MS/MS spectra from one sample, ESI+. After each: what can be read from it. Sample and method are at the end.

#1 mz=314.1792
- Main peaks, 20-100%: 103.0393 [C4H7O3+]
- Other peaks, 0-20%: 297.1531 [C12H25O8+]; 251.1460; 250.1013; 244.0835; 228.0546; 222.1148; 207.1185; 204.1020; 203.1172; 191.0900; 177.1073; 176.0864; 175.0954; 173.1332; 168.0471; 165.1137; 163.0976; 147.0621; 133.0830; 132.0735; 131.0703 [C6H11O3+]; 131.0493; 130.0810; 129.1045; 128.0711; 104.0454; 103.0774
Call: Ion formula probably C12H28NO8+. Estimated probability 0.80. RT = 2.3 min

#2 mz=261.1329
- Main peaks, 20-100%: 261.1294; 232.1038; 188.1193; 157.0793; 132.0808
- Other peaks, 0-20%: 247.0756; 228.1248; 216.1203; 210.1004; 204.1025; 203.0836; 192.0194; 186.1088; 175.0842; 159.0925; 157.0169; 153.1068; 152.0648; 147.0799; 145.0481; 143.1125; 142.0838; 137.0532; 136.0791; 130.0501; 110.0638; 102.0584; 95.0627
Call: By mass alone: 132.0808 C9H10N+. Formula: undetermined. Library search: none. RT = 0.8 min

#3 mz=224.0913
- Main peaks, 20-100%: 178.0852 [C10H12NO2+]; 133.0810; 132.0804 [C9H10N+]; 105.0706; 103.0526
- Other peaks, 0-20%: 222.1268; 207.0881; 191.0846; 185.0896; 181.0933; 180.0668; 179.0832; 166.0974; 162.0544 [C9H8NO2+]; 158.0886; 149.0745; 149.0254; 148.0790; 137.0684; 136.0661; 131.0749; 130.0611; 120.0795 [C8H10N+]; 120.0472; 119.0723 [C8H9N+•]; 117.0541 [C5H9O3+]; 115.0553; 110.0716
Call: C11H14NO4+; most likely C11H13NO4 as [M+H]+. No structure assigned. A better scan would help confirm this. Estimated probability 0.83. RT = 0.6 min

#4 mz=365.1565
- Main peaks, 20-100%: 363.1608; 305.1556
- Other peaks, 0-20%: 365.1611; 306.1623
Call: Ion formula probably C17H26NaO7+. This ion alone may not settle the call. Some main peaks are unassigned, so the spectrum may be mixed. RT = 2.6 min

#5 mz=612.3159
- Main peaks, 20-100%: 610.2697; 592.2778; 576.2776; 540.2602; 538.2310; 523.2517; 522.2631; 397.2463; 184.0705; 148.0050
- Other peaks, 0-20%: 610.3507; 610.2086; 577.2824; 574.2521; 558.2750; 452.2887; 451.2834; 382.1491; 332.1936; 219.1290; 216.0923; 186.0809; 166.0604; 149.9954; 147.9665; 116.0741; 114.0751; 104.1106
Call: Composition C29H51NNaO9S+; not identified further. A better scan would help confirm this. RT = 3.8 min

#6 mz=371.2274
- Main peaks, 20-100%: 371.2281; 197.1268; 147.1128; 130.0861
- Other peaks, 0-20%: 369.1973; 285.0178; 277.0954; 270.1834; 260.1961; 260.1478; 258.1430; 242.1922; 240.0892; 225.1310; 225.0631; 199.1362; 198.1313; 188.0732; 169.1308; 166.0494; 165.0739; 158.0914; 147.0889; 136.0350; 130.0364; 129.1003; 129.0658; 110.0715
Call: C17H31N4O5+; most likely C17H30N4O5 as [M+H]+. No structure assigned. RT = 0.9 min

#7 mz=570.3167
- Main peaks, 20-100%: 570.3149 [precursor]; 184.0734 [C5H15NO4P+]; 126.0225
- Other peaks, 0-20%: 552.3202; 534.2945 [C29H45NO6P+]; 500.2761 [C25H43NO7P+]; 412.2180; 393.2754 [C20H42O5P+]; 375.2617; 267.1761; 251.1788 [C19H23+]; 250.1080; 249.1730; 248.0999; 239.1794 [C18H23+]; 222.0774; 213.1215; 211.1487; 209.1283; 195.1221 [C8H19O5+]; 182.0597 [C12H8NO+]; 173.1296; 168.0759; 155.0849 [C12H11+]; 133.0833; 120.0808 [C8H10N+]; 110.0711; 104.1080
Call: Ion formula probably C29H49NO8P+. Likely class: Glycerophospholipids. Estimated probability 0.78. RT = 3.9 min

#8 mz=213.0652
- Main peaks, 20-100%: 185.0708 [C11H9N2O+]
- Other peaks, 0-20%: 213.0659 [precursor]; 195.0578; 186.0757; 167.0601 [C11H7N2+]; 140.0501
Call: C12H9N2O2+; most likely C12H8N2O2 as [M+H]+. No structure assigned. A better scan would help confirm this. Estimated probability 0.80. RT = 2.5 min.
Chance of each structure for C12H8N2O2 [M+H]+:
9H-beta-carboline-3-carboxylic acid, O=C(O)c1cc2c3ccccc3nc-2c[nH]1 (0.11)
9H-pyrido[3,4-b]indole-3-carboxylic acid, O=C(O)c1cc2c(cn1)[nH]c1ccccc12 (0.04)
none of these (0.85)

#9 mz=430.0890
- Main peaks, 20-100%: 254.0584 [C10H12N3O3S+ (*N(c1cc(C)on1)S(=O)(=O)c1ccc(N)cc1)]; 156.0104 [C6H6NO2S+ (*S(=O)(=O)c1ccc(N)cc1)]; 108.0432 [C6H6NO+]
- Other peaks, 0-20%: 255.0606; 239.0958; 229.0819 [C9H13N2O5+]; 213.1218; 201.1255; 194.0378 [C8H8N3OS+]; 190.0965 [C10H12N3O+]; 188.0838 [C7H14N3OS+]; 174.0185; 160.0879 [C11H12O+•]; 158.1159; 158.0076 [C5H4NO5+]; 157.0120; 151.0488 [C7H7N2O2+]; 148.0793; 147.0784 [C8H9N3+•]; 146.0695; 141.0649 [C6H9N2O2+]; 141.0202; 140.0125; 135.0563; 113.0737; 111.0560; 107.0476; 99.0550 [C4H7N2O+]
Call: [M+H]+ of C16H19N3O9S, probably Cc1cc(N(C2OC(C(=O)O)C(O)C(O)C2O)S(=O)(=O)c2ccc(N)cc2)no1. Estimated probability 0.70. RT = 2.6 min.
Chance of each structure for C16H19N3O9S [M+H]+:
Cc1cc(N(C2OC(C(=O)O)C(O)C(O)C2O)S(=O)(=O)c2ccc(N)cc2)no1 (0.70)
Cc1cc(N(C(=O)C2OC(O)C(O)C(O)C2O)S(=O)(=O)c2ccc(N)cc2)no1 (0.04)
none of these (0.26)

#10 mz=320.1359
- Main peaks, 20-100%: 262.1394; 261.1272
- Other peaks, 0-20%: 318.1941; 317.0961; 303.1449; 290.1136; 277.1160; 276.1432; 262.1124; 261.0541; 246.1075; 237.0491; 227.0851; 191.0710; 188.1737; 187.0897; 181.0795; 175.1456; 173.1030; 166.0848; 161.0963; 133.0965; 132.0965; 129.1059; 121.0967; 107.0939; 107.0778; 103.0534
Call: By mass alone: 133.0965 C5H13N2O2+, 121.0967 C4H13N2O2+, 103.0534 C8H7+. Formula: undetermined. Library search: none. RT = 1.6 min

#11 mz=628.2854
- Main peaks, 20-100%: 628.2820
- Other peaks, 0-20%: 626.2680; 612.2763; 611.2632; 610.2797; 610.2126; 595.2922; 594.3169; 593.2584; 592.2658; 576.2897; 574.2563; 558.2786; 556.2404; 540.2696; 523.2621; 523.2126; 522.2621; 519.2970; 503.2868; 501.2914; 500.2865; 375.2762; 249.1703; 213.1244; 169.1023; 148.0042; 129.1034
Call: Neutral losses: 2 H2O to 592.2658, 3 H2O to 574.2563. Formula: undetermined. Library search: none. RT = 3.8 min

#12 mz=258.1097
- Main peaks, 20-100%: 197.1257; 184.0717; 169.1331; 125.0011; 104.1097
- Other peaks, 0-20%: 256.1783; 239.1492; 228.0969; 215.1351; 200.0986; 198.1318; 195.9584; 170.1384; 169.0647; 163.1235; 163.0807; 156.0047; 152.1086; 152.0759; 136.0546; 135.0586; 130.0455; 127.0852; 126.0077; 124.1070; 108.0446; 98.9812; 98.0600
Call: Ion formula probably C8H21NO6P+. RT = 0.5 min

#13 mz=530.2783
- Main peaks, 20-100%: 351.2300 [C24H31O2+]; 335.2371 [C24H31O+]; 333.2181; 305.2240 [C23H29+]; 209.1311 [C16H17+]; 208.0653; 197.1293; 126.0208 [C2H8NO3S+]; 110.0714
- Other peaks, 0-20%: 494.2547 [C26H40NO6S+]; 476.2494; 369.2381; 352.2332; 350.1375; 334.2124 [C20H30O4+•]; 323.2455 [C19H33NO3+•]; 305.1973 [C18H27NO3+•]; 269.1517 [C18H21O2+]; 249.1611; 243.1426; 227.1212; 225.1642; 225.1272 [C16H17O+]; 223.1160 [C9H19O6+]; 199.1425; 169.0877 [C12H11N+•]; 145.1014 [C11H13+]; 125.0559
Call: Ion formula probably C26H44NO8S+. A better scan would help confirm this. Estimated probability 0.81. RT = 3.9 min

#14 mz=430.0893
- Main peaks, 20-100%: 254.0582 [C10H12N3O3S+]; 156.0117 [C6H6NO2S+]; 108.0440 [C6H6NO+]
- Other peaks, 0-20%: 302.1030; 256.0475 [C7H14NO7S+]; 255.0604; 229.0888 [C11H17O3S+]; 190.0923; 188.0808 [C10H10N3O+]; 187.1112; 174.0239 [C2H8NO8+]; 165.0646; 164.0701; 161.0930; 160.0895 [C6H14N3S+]; 158.1176 [C8H16NO2+]; 158.0040; 157.0144; 147.0793 [C10H11O+]; 147.0495; 146.0690; 144.0653; 141.0679; 141.0218; 140.0236; 139.9999; 124.0455; 99.0552 [C4H7N2O+]
Call: [M+H]+ of C16H19N3O9S; best candidate, uncertain: Cc1cc(N(C2OC(C(=O)O)C(O)C(O)C2O)S(=O)(=O)c2ccc(N)cc2)no1. Estimated probability 0.69. RT = 2.6 min.
Chance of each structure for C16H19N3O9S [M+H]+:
Cc1cc(N(C2OC(C(=O)O)C(O)C(O)C2O)S(=O)(=O)c2ccc(N)cc2)no1 (0.69)
Cc1cc(N(C(=O)C2OC(O)C(O)C(O)C2O)S(=O)(=O)c2ccc(N)cc2)no1 (0.04)
none of these (0.27)

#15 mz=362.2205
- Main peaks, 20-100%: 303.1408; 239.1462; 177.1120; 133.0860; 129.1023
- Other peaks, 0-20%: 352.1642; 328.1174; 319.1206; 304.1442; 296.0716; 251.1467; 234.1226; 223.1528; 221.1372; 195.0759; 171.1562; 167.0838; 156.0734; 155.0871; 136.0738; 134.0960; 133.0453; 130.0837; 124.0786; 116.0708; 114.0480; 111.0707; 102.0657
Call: By mass alone: 134.0960 C9H12N+, 133.0860 C6H13O3+, 129.1023 C6H13N2O+, 116.0708 C5H10NO2+, 102.0657 C3H8N3O+. Possible markers: 133.0860 (polyethylene glycol unit). Formula: undetermined. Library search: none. RT = 3.5 min

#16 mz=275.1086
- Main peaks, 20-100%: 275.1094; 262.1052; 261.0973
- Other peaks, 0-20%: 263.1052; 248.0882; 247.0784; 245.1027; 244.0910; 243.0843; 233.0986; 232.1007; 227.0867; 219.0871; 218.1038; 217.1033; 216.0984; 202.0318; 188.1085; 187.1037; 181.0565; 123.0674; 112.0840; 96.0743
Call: Neutral losses: C2H4 to 247.0784, C2H2O to 233.0986. Formula: undetermined. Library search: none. RT = 1.2 min

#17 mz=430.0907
- Main peaks, 20-100%: 349.1762; 254.0546 [C13H8N3O3+]; 156.0118 [C6H6NO2S+]; 108.0442 [C6H6NO+]
- Other peaks, 0-20%: 345.1348; 257.0712; 255.0518 [C8H15O7S+]; 254.0058 [C5H8N3O7S+]; 215.1392; 211.0688; 190.0988; 188.0778; 185.1693; 177.0633; 175.0448; 174.0270; 172.1036; 171.0817; 167.0910 [C6H15O5+]; 161.0642; 160.0848; 158.0051; 148.0845; 147.0776; 137.0394; 111.0529; 109.0629; 99.0540
Call: Ion formula probably C16H20N3O9S+. Estimated probability 0.83. RT = 2.1 min

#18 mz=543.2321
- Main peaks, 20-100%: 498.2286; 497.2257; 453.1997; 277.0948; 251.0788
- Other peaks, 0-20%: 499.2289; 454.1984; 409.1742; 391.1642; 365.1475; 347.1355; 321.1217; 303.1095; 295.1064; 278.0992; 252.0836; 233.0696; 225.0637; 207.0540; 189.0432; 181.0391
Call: Neutral losses: CH2O2 to 497.2257. Candidate ion formulas, none certain: C28H35N2O9+, score 0.81. The first would be C28H34N2O9 as [M+H]+. Assuming C28H35N2O9+: fragments: 497.2257 C27H33N2O7+, 453.1997 C25H29N2O6+, 409.1742 C23H25N2O5+, 365.1475 C21H21N2O4+, 321.1217 C19H17N2O3+, 233.0696 C15H9N2O+, 207.0540 C13H7N2O+. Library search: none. RT = 3.0 min

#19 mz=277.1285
- Main peaks, 20-100%: 277.1273 [precursor]; 262.1037; 261.0972 [C12H13N4O3+]
- Other peaks, 0-20%: 275.1131; 263.1070; 247.0839; 246.1086; 245.1029 [C12H13N4O2+]; 244.0968; 243.0840; 234.1075; 233.0996; 232.0899; 231.0845; 219.0856; 217.1029; 216.1013; 188.1042; 187.0982; 149.0254; 123.0667 [C5H7N4+]
Call: Ion formula probably C13H17N4O3+. The call may need more than this one scan. Estimated probability 0.75. RT = 1.4 min.
Chance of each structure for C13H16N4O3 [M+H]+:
4-Desmethyltrimethoprim, COc1cc(Cc2cnc(N)nc2N)cc(OC)c1O (0.17)
3-Desmethyltrimethoprim, COc1cc(Cc2cnc(N)nc2N)cc(O)c1OC (0.06)
none of these (0.77)

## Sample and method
Source given for the study: animalia
Mass spectrometer: maXis
Preparation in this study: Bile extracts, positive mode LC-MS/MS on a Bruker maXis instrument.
Method: positive mode LC-MS/MS, maXis
Material: bile
Title: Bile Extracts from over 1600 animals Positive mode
Tags: Bile Acids, Animals, Bile Salts
MassIVE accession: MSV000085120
